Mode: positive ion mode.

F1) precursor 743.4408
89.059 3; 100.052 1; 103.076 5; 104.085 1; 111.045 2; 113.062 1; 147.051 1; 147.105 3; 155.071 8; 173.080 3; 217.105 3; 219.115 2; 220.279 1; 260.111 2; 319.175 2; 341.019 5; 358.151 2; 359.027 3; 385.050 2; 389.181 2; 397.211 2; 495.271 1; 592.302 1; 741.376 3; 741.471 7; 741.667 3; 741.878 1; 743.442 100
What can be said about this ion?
Small ions: 113.062 C6H9O2+, 89.059 C4H9O2+. Possible markers: 89.059 (polyethylene glycol unit). Retention 447 s.

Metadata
Acquired on: maXis
Method: C18 reversed phase, positive mode, LC-MS/MS, maXis Impact
Run type: blank
Project: Swab background analysis of catchall buccal swabs
Repository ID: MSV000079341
